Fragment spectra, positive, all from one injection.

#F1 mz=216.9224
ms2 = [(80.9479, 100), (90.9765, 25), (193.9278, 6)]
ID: Probably not a sample metabolite as such: salt cluster ion, C2O2ClF3Na3+. A better scan would help confirm this. RT = 438 s

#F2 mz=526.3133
ms2 = [(57.0703, 17, "C4H9+"), (60.0447, 11, "C2H6NO+"), (71.0857, 15, "C5H11+"), (85.1013, 11, "C6H13+"), (88.0393, 61, "C3H6NO2+"), (98.9841, 12, "H4O4P+"), (106.0498, 32, "C3H8NO3+"), (155.0102, 32, "C3H8O5P+"), (341.3046, 100, "C21H41O3+"), (421.2706, 10, "C21H42O6P+")]
ID: Tentatively the lipid LPS 18:0 (C24H48NO9P, [M+H]+). RT = 404 s

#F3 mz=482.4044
ms2 = [(57.0703, 17, "C4H9+"), (71.0858, 23, "C5H11+"), (85.1011, 14, "C6H13+"), (89.0597, 100), (100.9342, 6), (104.1068, 12), (133.0856, 55), (177.1124, 20), (283.1761, 27), (465.3799, 11)]
ID: Likely formula C25H52O7 ([M+NH4]+, ion C25H56NO7+). RT = 446 s.
Candidates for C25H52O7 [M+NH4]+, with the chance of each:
  CCCCCCCCCCCCCOCCOCCOCCOCCOCCOCCO: 0.28
  CCCCCCCCCCCC(C)OCCOCCOCCOCCOCCOCCO (in silico): 0.06
  other: 0.66

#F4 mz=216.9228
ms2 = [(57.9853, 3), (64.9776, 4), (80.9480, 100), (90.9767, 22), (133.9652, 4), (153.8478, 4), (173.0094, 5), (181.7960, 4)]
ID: Reads as inorganic or metal-containing ion. RT = 471 s

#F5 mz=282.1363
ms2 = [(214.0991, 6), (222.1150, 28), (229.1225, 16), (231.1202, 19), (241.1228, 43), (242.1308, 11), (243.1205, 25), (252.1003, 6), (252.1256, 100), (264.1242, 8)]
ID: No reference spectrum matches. Tentative formulas, best first: C14H21ClN3O+ (score 0.49, explains 53%); C13H21N3O2P+ (score 0.22, explains 65%). Mass differences fit CH2O to 252.1256, C2H4O2 to 222.1150. RT = 466 s

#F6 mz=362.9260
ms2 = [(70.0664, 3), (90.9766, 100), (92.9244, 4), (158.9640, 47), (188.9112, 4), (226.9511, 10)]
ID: Probably not a sample metabolite as such: salt cluster ion, C5H5O10Na6+. RT = 458 s

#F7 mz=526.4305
ms2 = [(57.0704, 51, "C4H9+"), (71.0858, 53, "C5H11+"), (85.1013, 40, "C6H13+"), (89.0597, 100), (99.1165, 7, "C7H15+"), (106.0490, 6), (133.0858, 83), (177.1122, 19), (327.2027, 15), (341.3046, 6)]
ID: Tentatively CCCCCCCCCCCCCOCCOCCOCCOCCOCCOCCOCCO or a related isomer (C27H56O8, [M+NH4]+). Likely class: Organooxygen compounds. RT = 423 s.
Candidates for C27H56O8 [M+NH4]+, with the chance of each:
  CCCCCCCCCCCCCOCCOCCOCCOCCOCCOCCOCCO: 0.69
  CC(C)CCCCCCCCCCOCCOCCOCCOCCOCCOCCOCCO: 0.04
  other: 0.27

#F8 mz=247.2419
ms2 = [(81.0700, 17, "C6H9+"), (93.0698, 19, "C7H9+"), (95.0854, 23, "C7H11+"), (107.0854, 18, "C8H11+"), (121.1011, 27, "C9H13+"), (124.0868, 100), (135.1167, 28, "C10H15+"), (149.1324, 24, "C11H17+ (C7H14 lost)"), (163.1479, 15, "C12H19+ (C6H12 lost)"), (247.2418, 62, "C18H31+ precursor")]
ID: Composition C18H31+; not identified further. RT = 420 s.
Candidates, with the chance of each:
  octadeca-7,9,12-trien-6-ol, CCCCCC=CCC=CC=CC(O)CCCCC as [M+H-H2O]+: 0.16
  octadeca-9,12,15-trien-8-ol, CCC=CCC=CCC=CC(O)CCCCCCC as [M+H-H2O]+: 0.08
  octadeca-3,6,9,12-tetraene, CCC=CCC=CCC=CCC=CCCCCC as [M+H]+: 0.06
  other: 0.70

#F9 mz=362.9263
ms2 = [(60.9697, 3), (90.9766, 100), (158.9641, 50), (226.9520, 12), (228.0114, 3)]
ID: Probably not a sample metabolite as such: salt cluster ion, C5H5O10Na6+. RT = 481 s

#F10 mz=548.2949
ms2 = [(57.0702, 23, "C4H9+"), (120.9661, 33), (176.9918, 13, "C3H7NaO5P+"), (189.9876, 13, "C3H6NNaO5P+"), (195.0023, 30, "C3H9NaO6P+"), (207.9978, 57, "C3H8NNaO6P+"), (341.3051, 81, "C21H41O3+"), (443.2533, 44, "C21H41NaO6P+"), (461.2627, 100, "C21H43NaO7P+ (C3H5NO2 lost)"), (548.2969, 33, "C24H48NNaO9P+ precursor")]
ID: Tentatively the lipid LPS 18:0 (C24H48NO9P, [M+Na]+). RT = 404 s

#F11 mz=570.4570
ms2 = [(57.0703, 47, "C4H9+"), (69.0701, 6, "C5H9+"), (71.0858, 53, "C5H11+"), (73.0650, 9, "C4H9O+"), (85.1012, 32, "C6H13+"), (89.0597, 100, "C4H9O2+"), (99.1168, 7, "C7H15+"), (133.0857, 75, "C6H13O3+"), (164.1451, 5), (177.1119, 14, "C8H17O4+")]
ID: Tentatively CCCCCCCCCCCCCOCCOCCOCCOCCOCCOCCOCCOCCO or a related isomer (C29H60O9, [M+NH4]+). Likely class: Organooxygen compounds. RT = 421 s.
Candidates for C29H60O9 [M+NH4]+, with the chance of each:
  CCCCCCCCCCCCCOCCOCCOCCOCCOCCOCCOCCOCCO: 0.54
  CC(C)CCCCCCCCCCOCCOCCOCCOCCOCCOCCOCCOCCO: 0.05
  CCCCCCCCCCCC(C)OCCOCCOCCOCCOCCOCCOCCOCCO: 0.04
  other: 0.37

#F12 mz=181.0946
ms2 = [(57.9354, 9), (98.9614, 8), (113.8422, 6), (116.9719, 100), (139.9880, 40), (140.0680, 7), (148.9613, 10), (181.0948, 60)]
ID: Tentative composition C7H14N2NaO2+. Much of the strong signal is not assigned to this ion. RT = 485 s

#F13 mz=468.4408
ms2 = [(62.0604, 27, "C2H8NO+"), (85.0648, 12, "C5H9O+"), (89.0605, 5), (102.0914, 31, "C5H12NO+"), (155.8520, 6), (243.2516, 6), (311.2943, 55, "C20H39O2+"), (328.3201, 14, "C20H42NO2+"), (368.3516, 86, "C23H46NO2+"), (468.4407, 100, "C29H58NO3+ precursor")]
ID: Likely CCCCCCCCCCCCCCCCCC(=O)OCCN1C(C)(C)CC(O)CC1(C)C or a close isomer (C29H57NO3, [M+H]+). Likely class: Fatty Acyls. RT = 487 s.
Candidates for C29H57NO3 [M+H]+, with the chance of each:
  CCCCCCCCCCCCCCCCCC(=O)OCCN1C(C)(C)CC(O)CC1(C)C: 0.71
  other: 0.29

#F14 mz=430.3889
ms2 = [(57.0703, 2), (90.9766, 39), (158.9639, 25), (180.9599, 3), (226.9512, 17), (311.2942, 100, "C20H39O2+"), (376.7000, 3), (430.3876, 21, "C25H52NO4+ precursor")]
ID: Tentatively bis(2-hydroxyethyl)-methyl-(2-octadecanoyloxyethyl)azanium, CCCCCCCCCCCCCCCCCC(=O)OCC[N+](C)(CCO)CCO or a related isomer (C25H52NO4, [M]+). A better scan would help confirm this. RT = 458 s.
Candidates, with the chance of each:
  bis(2-hydroxyethyl)-methyl-(2-octadecanoyloxyethyl)azanium, CCCCCCCCCCCCCCCCCC(=O)OCC[N+](C)(CCO)CCO as [M]+: 0.56
  2-(2-prop-2-enoxyethoxy)ethyl octadecanoate, C=CCOCCOCCOC(=O)CCCCCCCCCCCCCCCCC as [M+NH4]+: 0.03
  2-[2-[2-(methylamino)ethoxy]ethoxy]ethyl octadecanoate, CCCCCCCCCCCCCCCCCC(=O)OCCOCCOCCNC as [M+H]+: 0.03
  other: 0.38

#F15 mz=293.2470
ms2 = [(67.0545, 73, "C5H7+"), (81.0700, 100, "C6H9+"), (93.0698, 13, "C7H9+"), (95.0854, 95, "C7H11+"), (107.0852, 13, "C8H11+"), (109.1010, 46, "C8H13+"), (121.1010, 14, "C9H13+"), (123.1168, 28, "C9H15+"), (135.1167, 12, "C10H15+"), (293.2472, 18, "C19H33O2+ precursor")]
ID: Tentatively the lipid FA 18:3 methyl ester (C19H32O2, [M+H]+). RT = 437 s

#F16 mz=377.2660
ms2 = [(57.0703, 31, "C4H9+"), (71.0858, 33, "C5H11+"), (85.1011, 21, "C6H13+"), (86.0601, 13), (89.0597, 100), (133.0856, 53), (145.1000, 9), (177.1124, 10), (195.1222, 27), (377.2668, 21, "C21H38NaO4+ precursor")]
ID: Probably MG 18:2, C21H38O4, as [M+Na]+. Another ion of the same compound would help confirm this. RT = 443 s

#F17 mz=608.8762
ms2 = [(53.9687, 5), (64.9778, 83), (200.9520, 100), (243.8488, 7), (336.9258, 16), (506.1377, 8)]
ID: Reads as inorganic or metal-containing ion. RT = 484 s

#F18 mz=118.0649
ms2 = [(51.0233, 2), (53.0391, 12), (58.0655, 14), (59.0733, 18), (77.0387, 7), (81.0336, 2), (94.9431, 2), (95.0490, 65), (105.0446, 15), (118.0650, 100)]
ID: Tentative composition C8H8N+. RT = 392 s

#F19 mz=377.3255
ms2 = [(57.0703, 85, "C4H9+"), (69.0701, 7, "C5H9+"), (71.0858, 69, "C5H11+"), (85.1012, 52, "C6H13+"), (89.0597, 100), (91.9723, 5), (107.0703, 9, "C4H11O3+"), (133.0857, 43), (177.1123, 9), (195.1232, 30, "C8H19O5+")]
ID: Tentatively 2-[2-[2-(2-tridecoxyethoxy)ethoxy]ethoxy]ethanol, CCCCCCCCCCCCCOCCOCCOCCOCCO or a related isomer (C21H44O5, [M+H]+). RT = 426 s.
Candidates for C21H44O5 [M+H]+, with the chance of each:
  2-[2-[2-(2-tridecoxyethoxy)ethoxy]ethoxy]ethanol, CCCCCCCCCCCCCOCCOCCOCCOCCO: 0.58
  other: 0.42

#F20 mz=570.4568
ms2 = [(57.0703, 24, "C4H9+"), (71.0857, 23, "C5H11+"), (73.0648, 6, "C4H9O+"), (85.1011, 16, "C6H13+"), (89.0596, 100, "C4H9O2+"), (99.1167, 8, "C7H15+"), (133.0857, 57, "C6H13O3+"), (177.1116, 12, "C8H17O4+"), (366.8339, 6), (426.4523, 7)]
ID: Tentatively CCCCCCCCCCCCCOCCOCCOCCOCCOCCOCCOCCOCCO or a related isomer (C29H60O9, [M+NH4]+). Likely class: Organooxygen compounds. RT = 443 s.
Candidates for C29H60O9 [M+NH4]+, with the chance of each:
  CCCCCCCCCCCCCOCCOCCOCCOCCOCCOCCOCCOCCO: 0.54
  CC(C)CCCCCCCCCCOCCOCCOCCOCCOCCOCCOCCOCCO: 0.05
  CCCCCCCCCCCC(C)OCCOCCOCCOCCOCCOCCOCCOCCO: 0.04
  other: 0.37

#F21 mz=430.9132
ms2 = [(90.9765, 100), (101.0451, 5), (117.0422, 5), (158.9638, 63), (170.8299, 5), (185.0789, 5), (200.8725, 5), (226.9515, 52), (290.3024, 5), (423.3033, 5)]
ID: Probably not a sample metabolite as such: salt cluster ion, C6H6O12Na7+. RT = 434 s

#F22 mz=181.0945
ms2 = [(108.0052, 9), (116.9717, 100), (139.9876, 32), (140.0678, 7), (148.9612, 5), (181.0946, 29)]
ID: Tentative composition C7H14N2NaO2+. Much of the strong signal is not assigned to this ion. RT = 440 s

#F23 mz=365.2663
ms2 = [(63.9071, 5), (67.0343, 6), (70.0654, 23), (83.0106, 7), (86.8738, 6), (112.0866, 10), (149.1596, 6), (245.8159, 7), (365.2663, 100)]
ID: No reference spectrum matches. Formula: undetermined. Low-mass fragments fit 112.0866 C5H10N3+, 70.0654 C4H8N+. Commonly read as 70.0654 (proline immonium), though other structures fit. RT = 470 s

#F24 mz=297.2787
ms2 = [(57.0704, 61, "C4H9+"), (69.0702, 100, "C5H9+"), (81.0700, 72, "C6H9+"), (83.0856, 89, "C6H11+"), (95.0855, 79, "C7H11+"), (97.1011, 81, "C7H13+"), (121.1011, 69, "C9H13+"), (135.1168, 73, "C10H15+"), (247.2419, 90, "C18H31+ (CH6O2 lost)"), (265.2525, 62, "C18H33O+ (CH4O lost)")]
ID: Tentatively the lipid FA 18:1 methyl ester (C19H36O2, [M+H]+). RT = 480 s

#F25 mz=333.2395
ms2 = [(57.0703, 19, "C4H9+"), (63.0242, 3), (63.9136, 3), (71.0856, 14, "C5H11+"), (85.1009, 5, "C6H13+"), (89.0596, 25), (151.0963, 6), (278.1953, 4), (303.2301, 3, "C18H32NaO2+ (CH2O lost)"), (333.2401, 100, "C19H34NaO3+ precursor")]
ID: Tentatively the lipid FA 18:2;O methyl ester (C19H34O3, [M+Na]+). Another ion of the same compound would help confirm this. RT = 437 s

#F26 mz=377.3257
ms2 = [(57.0703, 21, "C4H9+"), (69.0701, 6, "C5H9+"), (71.0857, 25, "C5H11+"), (85.1012, 10, "C6H13+"), (89.0597, 100), (107.0702, 9, "C4H11O3+"), (107.8506, 6), (133.0857, 35), (182.9662, 5), (195.1225, 28, "C8H19O5+")]
ID: Tentatively 2-[2-[2-(2-tridecoxyethoxy)ethoxy]ethoxy]ethanol, CCCCCCCCCCCCCOCCOCCOCCOCCO or a related isomer (C21H44O5, [M+H]+). Likely class: Organooxygen compounds. RT = 448 s.
Candidates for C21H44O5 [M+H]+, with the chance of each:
  2-[2-[2-(2-tridecoxyethoxy)ethoxy]ethoxy]ethanol, CCCCCCCCCCCCCOCCOCCOCCOCCO: 0.58
  other: 0.42

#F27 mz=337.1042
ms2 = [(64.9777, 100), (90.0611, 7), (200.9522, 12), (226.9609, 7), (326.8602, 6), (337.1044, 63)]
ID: Tentative composition C18H18NaO5+. A better scan would help confirm this. Much of the strong signal is not assigned to this ion. RT = 436 s

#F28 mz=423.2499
ms2 = [(90.9769, 5), (142.0425, 6), (152.9948, 19, "C3H6O5P+"), (162.9790, 19, "C4H4O5P+"), (180.9894, 100, "C4H6O6P+"), (186.8366, 5), (198.9996, 9, "C4H8O7P+"), (237.0520, 12, "C8H14O6P+"), (268.8616, 5), (311.1249, 8, "C12H24O7P+")]
ID: Tentatively dibutyl 2-dibutoxyphosphorylbutanedioate, CCCCOC(=O)CC(C(=O)OCCCC)P(=O)(OCCCC)OCCCC (C20H39O7P, [M+H]+). RT = 439 s.
Candidates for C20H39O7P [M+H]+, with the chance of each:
  dibutyl 2-dibutoxyphosphorylbutanedioate, CCCCOC(=O)CC(C(=O)OCCCC)P(=O)(OCCCC)OCCCC: 0.61
  other: 0.39

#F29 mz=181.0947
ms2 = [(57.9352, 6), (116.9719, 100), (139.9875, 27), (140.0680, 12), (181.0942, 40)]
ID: Tentative composition C7H14N2NaO2+. Much of the strong signal is not assigned to this ion. RT = 463 s

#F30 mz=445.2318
ms2 = [(177.0284, 4, "C4H11NaO4P+"), (179.0678, 16, "C8H12NaO3+"), (259.0342, 19, "C8H13NaO6P+"), (287.1017, 3, "C11H21NaO5P+"), (315.0958, 19, "C12H21NaO6P+"), (333.1068, 5, "C12H23NaO7P+"), (337.7542, 3), (343.1639, 9, "C15H29NaO5P+"), (389.1685, 24, "C16H31NaO7P+ (C4H8 lost)"), (445.2318, 100, "C20H39NaO7P+ precursor")]
ID: Tentatively dibutyl 2-dibutoxyphosphorylbutanedioate, CCCCOC(=O)CC(C(=O)OCCCC)P(=O)(OCCCC)OCCCC (C20H39O7P, [M+Na]+). Likely class: Organic phosphonic acids and derivatives. RT = 438 s.
Candidates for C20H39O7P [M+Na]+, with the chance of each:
  dibutyl 2-dibutoxyphosphorylbutanedioate, CCCCOC(=O)CC(C(=O)OCCCC)P(=O)(OCCCC)OCCCC: 0.54
  CC(C)COC(=O)CC(C(=O)OCC(C)C)P(=O)(OCC(C)C)OCC(C)C (in silico): 0.06
  other: 0.40

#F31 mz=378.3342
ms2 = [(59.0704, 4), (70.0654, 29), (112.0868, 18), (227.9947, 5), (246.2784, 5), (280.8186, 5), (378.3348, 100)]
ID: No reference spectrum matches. Formula: undetermined. Low-mass fragments fit 112.0868 C5H10N3+, 70.0654 C4H8N+. Commonly read as 70.0654 (proline immonium), though other structures fit. RT = 462 s

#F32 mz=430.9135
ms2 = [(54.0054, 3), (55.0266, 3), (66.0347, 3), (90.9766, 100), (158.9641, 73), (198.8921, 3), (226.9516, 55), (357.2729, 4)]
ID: Probably not a sample metabolite as such: salt cluster ion, C6H6O12Na7+. RT = 478 s

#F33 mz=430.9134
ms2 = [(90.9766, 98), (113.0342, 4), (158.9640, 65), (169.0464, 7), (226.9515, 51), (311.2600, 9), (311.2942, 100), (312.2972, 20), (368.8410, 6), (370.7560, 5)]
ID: Probably not a sample metabolite as such: salt cluster ion, C6H6O12Na7+. RT = 456 s

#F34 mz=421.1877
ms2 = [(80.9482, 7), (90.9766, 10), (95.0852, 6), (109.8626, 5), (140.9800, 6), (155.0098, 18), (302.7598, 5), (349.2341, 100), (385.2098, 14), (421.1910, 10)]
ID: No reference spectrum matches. Formula: undetermined. Mass differences fit HCl to 385.2098. Low-mass fragments fit 95.0852 C7H11+. RT = 405 s

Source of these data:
Acquired on: Q Exactive
Run type: pooled QC
Method: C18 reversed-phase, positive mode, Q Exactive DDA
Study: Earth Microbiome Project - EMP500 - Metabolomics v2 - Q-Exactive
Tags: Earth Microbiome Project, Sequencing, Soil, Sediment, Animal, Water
